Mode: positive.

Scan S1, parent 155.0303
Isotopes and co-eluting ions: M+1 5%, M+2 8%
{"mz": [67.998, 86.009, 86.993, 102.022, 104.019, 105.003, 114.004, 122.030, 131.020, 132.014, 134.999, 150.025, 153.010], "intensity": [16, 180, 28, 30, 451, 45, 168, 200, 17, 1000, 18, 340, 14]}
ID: Reads as magnesium adduct ion (MgC4H7N2O3+). Confidence 0.73. Observed at 591 s. Collision energy 30.

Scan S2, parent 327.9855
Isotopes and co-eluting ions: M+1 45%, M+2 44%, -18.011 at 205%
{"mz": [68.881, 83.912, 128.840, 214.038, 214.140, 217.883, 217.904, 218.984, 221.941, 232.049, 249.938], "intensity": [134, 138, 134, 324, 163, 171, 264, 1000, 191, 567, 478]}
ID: Likely inorganic or metal-containing ion. Confidence 0.80. Observed at 591 s. Collision energy 30.

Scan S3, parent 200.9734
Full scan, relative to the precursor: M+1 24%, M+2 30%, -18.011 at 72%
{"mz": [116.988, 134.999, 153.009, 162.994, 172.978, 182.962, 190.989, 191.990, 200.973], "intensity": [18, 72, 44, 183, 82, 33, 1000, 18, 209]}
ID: Reads as calcium adduct ion (CaC8H3NO3+). Confidence 0.93. Observed at 591 s. Collision energy 30.

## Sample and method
Sample origin: Arabidopsis thaliana
Mass spectrometer: Thermo Q Exactive HF hybrid Orbitrap
Method: HILIC amide, positive mode
Material: plant tissue
Title: Arabidopsis Nit1 knockout metabolomics
Repository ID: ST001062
